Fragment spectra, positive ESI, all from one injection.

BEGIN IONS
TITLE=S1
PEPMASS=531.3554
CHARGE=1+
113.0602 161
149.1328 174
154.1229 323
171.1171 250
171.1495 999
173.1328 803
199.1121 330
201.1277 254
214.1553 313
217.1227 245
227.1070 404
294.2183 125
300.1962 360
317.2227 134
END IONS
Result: Low-mass fragments fit 173.1328 C13H17+, 171.1171 C13H15+, 113.0602 C6H9O2+. Eluted at 2246 s.

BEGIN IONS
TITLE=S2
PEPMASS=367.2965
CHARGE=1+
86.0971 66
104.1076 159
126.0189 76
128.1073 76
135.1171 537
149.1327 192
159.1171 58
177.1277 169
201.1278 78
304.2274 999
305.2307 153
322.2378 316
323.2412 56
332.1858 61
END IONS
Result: Low-mass fragments fit 159.1171 C12H15+, 128.1073 C7H14NO+, 126.0189 C5H4NO3+, 104.1076 C5H14NO+, 86.0971 C5H12N+. Often a marker: 104.1076 (choline); isomers are possible. Eluted at 2246 s.

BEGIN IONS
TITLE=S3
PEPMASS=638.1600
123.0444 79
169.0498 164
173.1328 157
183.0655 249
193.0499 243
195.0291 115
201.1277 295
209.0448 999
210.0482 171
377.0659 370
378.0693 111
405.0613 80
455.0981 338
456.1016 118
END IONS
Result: Low-mass fragments fit 173.1328 C13H17+, 123.0444 C7H7O2+. Eluted at 2248 s.

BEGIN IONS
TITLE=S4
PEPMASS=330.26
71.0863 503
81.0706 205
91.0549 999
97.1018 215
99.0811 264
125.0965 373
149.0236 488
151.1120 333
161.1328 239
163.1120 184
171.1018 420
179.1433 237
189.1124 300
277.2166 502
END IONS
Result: Low-mass fragments fit 125.0965 C8H13O+, 99.0811 C6H11O+, 97.1018 C7H13+, 91.0549 C7H7+, 81.0706 C6H9+, 71.0863 C5H11+. Often a marker: 91.0549 (benzyl or tropylium); isomers are possible. Eluted at 2248 s.

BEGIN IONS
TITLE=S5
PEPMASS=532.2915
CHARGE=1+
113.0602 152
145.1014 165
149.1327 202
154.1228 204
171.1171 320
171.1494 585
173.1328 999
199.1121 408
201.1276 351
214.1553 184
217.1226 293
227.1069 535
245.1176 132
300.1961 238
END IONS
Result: Low-mass fragments fit 173.1328 C13H17+, 171.1171 C13H15+, 145.1014 C11H13+, 113.0602 C6H9O2+. Eluted at 2249 s.

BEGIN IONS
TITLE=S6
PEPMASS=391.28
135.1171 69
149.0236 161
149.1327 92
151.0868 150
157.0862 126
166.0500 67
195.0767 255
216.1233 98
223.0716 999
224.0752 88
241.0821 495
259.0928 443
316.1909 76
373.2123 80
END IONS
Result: Unknown. Eluted at 2250 s.

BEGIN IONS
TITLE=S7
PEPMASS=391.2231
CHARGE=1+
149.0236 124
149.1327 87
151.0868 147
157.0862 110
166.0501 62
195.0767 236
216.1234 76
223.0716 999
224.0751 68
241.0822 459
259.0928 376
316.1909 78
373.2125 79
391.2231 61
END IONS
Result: Not annotated. Eluted at 2250 s.

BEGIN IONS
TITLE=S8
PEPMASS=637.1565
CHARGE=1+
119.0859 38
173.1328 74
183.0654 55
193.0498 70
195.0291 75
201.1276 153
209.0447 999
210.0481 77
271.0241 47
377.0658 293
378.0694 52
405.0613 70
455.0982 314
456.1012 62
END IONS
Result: Low-mass fragments fit 173.1328 C13H17+. Eluted at 2250 s.

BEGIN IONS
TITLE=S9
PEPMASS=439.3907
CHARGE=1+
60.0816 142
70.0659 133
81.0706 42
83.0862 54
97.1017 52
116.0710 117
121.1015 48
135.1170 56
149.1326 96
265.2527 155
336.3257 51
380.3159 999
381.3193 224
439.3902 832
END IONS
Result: Low-mass fragments fit 116.0710 C5H10NO2+, 97.1017 C7H13+, 83.0862 C6H11+, 70.0659 C4H8N+, 60.0816 C3H10N+. Eluted at 2252 s.

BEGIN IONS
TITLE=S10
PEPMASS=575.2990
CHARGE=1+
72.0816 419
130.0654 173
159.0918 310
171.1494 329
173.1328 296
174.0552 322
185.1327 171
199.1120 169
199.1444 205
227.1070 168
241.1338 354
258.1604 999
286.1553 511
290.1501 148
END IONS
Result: Low-mass fragments fit 173.1328 C13H17+, 159.0918 C10H11N2+, 130.0654 C9H8N+, 72.0816 C4H10N+. Often a marker: 159.0918 (tryptophan immonium), 130.0654 (indole methylene); isomers are possible. Eluted at 2252 s.

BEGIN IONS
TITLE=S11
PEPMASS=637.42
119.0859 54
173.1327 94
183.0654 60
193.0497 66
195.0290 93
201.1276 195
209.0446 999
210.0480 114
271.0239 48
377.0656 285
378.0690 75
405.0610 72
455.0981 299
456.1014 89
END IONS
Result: Low-mass fragments fit 173.1327 C13H17+, 119.0859 C9H11+. Eluted at 2252 s.

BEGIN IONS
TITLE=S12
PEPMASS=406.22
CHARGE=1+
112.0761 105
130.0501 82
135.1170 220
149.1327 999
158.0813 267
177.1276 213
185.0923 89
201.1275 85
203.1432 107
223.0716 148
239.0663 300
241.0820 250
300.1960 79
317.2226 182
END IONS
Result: Low-mass fragments fit 130.0501 C5H8NO3+, 112.0761 C6H10NO+. Eluted at 2252 s.

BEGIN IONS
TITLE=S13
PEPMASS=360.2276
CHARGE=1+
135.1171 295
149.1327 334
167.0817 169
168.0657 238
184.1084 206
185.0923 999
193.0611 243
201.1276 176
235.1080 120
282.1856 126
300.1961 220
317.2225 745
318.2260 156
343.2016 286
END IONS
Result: Unassigned. Eluted at 2253 s.

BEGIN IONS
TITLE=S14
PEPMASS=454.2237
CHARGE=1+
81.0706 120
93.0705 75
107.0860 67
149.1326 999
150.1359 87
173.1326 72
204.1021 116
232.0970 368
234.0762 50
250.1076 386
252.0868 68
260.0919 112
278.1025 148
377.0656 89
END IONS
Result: Low-mass fragments fit 173.1326 C13H17+, 107.0860 C8H11+, 93.0705 C7H9+, 81.0706 C6H9+. Eluted at 2253 s.

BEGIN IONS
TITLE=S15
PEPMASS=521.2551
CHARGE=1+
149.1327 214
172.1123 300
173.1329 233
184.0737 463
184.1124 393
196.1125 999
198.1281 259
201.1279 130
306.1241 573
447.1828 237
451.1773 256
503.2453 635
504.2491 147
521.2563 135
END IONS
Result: Low-mass fragments fit 173.1329 C13H17+, 172.1123 C12H14N+. Eluted at 2254 s.

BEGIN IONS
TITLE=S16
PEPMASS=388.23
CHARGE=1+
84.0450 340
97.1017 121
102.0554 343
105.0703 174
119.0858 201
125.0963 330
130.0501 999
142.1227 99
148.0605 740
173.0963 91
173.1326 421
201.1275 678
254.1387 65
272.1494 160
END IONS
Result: Low-mass fragments fit 173.1326 C13H17+, 130.0501 C5H8NO3+, 119.0858 C9H11+, 105.0703 C8H9+, 102.0554 C4H8NO2+, 97.1017 C7H13+, 84.0450 C4H6NO+. Often a marker: 84.0450 (glutamate or glutamine fragment); isomers are possible. Eluted at 2255 s.

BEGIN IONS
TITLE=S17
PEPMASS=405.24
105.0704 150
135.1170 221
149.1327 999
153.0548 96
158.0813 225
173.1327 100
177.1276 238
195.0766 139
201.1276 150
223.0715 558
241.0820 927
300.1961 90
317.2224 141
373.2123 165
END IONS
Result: Low-mass fragments fit 173.1327 C13H17+, 105.0704 C8H9+. Eluted at 2255 s.

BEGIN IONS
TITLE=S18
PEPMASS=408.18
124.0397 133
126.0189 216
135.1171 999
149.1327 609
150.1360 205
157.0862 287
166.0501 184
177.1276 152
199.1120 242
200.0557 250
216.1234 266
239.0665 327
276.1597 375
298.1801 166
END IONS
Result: Low-mass fragments fit 126.0189 C5H4NO3+, 124.0397 C6H6NO2+. Eluted at 2255 s.

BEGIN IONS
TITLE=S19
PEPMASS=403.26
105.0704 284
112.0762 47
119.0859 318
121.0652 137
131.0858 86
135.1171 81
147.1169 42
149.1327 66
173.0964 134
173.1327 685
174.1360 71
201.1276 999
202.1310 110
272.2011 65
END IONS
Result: Low-mass fragments fit 173.1327 C13H17+, 131.0858 C10H11+, 121.0652 C8H9O+, 119.0859 C9H11+, 105.0704 C8H9+. Eluted at 2255 s.

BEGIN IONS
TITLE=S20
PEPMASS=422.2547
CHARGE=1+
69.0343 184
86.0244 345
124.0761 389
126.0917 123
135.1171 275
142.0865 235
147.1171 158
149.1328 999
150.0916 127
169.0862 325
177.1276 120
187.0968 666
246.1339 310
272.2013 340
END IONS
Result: Low-mass fragments fit 147.1171 C11H15+, 126.0917 C7H12NO+, 124.0761 C7H10NO+, 86.0244 C3H4NO2+, 69.0343 C4H5O+. Eluted at 2256 s.

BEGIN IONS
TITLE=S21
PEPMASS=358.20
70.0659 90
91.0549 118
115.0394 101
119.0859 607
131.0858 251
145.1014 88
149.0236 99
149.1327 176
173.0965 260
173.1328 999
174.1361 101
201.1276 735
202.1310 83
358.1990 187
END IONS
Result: Low-mass fragments fit 173.1328 C13H17+, 145.1014 C11H13+, 131.0858 C10H11+, 119.0859 C9H11+, 115.0394 C5H7O3+, 91.0549 C7H7+, 70.0659 C4H8N+. Eluted at 2257 s.

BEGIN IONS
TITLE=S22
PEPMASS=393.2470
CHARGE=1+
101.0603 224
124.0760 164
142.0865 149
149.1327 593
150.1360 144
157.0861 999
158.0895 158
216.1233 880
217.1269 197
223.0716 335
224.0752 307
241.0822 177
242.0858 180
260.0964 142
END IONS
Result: Low-mass fragments fit 124.0760 C7H10NO+, 101.0603 C5H9O2+. Eluted at 2258 s.

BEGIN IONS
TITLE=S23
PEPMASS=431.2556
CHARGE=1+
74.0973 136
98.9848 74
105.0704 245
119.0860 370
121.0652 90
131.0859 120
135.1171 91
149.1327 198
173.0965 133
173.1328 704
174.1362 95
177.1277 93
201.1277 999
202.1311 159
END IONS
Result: Low-mass fragments fit 173.1328 C13H17+, 131.0859 C10H11+, 121.0652 C8H9O+, 119.0860 C9H11+, 105.0704 C8H9+, 74.0973 C4H12N+. Eluted at 2258 s.

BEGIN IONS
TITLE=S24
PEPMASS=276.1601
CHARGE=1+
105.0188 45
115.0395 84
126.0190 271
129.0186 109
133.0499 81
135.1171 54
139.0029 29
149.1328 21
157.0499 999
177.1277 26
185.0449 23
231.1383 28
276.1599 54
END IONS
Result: Low-mass fragments fit 126.0190 C5H4NO3+, 115.0395 C5H7O3+. Eluted at 2260 s.

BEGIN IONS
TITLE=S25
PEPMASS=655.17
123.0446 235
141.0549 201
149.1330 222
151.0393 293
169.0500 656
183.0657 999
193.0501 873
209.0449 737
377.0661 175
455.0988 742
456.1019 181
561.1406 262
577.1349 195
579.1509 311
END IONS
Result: Low-mass fragments fit 123.0446 C7H7O2+. Eluted at 2261 s.

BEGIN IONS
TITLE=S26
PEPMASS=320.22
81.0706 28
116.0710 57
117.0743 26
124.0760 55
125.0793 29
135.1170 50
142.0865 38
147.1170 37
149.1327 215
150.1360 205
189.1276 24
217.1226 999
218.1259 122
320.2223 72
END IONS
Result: Low-mass fragments fit 124.0760 C7H10NO+, 116.0710 C5H10NO2+. Eluted at 2261 s.

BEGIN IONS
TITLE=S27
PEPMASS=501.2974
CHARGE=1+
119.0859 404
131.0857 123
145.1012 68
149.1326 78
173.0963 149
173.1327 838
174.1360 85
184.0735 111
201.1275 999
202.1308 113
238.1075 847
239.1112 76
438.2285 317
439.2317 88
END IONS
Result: Low-mass fragments fit 173.1327 C13H17+, 145.1012 C11H13+, 131.0857 C10H11+, 119.0859 C9H11+. Eluted at 2262 s.

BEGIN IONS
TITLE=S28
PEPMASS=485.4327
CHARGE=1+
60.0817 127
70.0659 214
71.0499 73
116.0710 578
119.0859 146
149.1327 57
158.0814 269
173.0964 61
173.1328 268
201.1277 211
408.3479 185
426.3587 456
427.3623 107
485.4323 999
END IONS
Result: Low-mass fragments fit 173.1328 C13H17+, 119.0859 C9H11+, 116.0710 C5H10NO2+, 71.0499 C4H7O+, 70.0659 C4H8N+, 60.0817 C3H10N+. Often a marker: 70.0659 (proline immonium); isomers are possible. Eluted at 2263 s.

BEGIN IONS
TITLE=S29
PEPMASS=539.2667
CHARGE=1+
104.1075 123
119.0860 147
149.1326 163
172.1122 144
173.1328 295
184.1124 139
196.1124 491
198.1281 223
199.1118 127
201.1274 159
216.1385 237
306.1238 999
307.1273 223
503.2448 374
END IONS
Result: Low-mass fragments fit 173.1328 C13H17+, 172.1122 C12H14N+, 119.0860 C9H11+, 104.1075 C5H14NO+. Eluted at 2263 s.

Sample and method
Source: Aspergillus aculeatus
Instrument: Q Exactive
Study: FAC-MS A terreus
Accession: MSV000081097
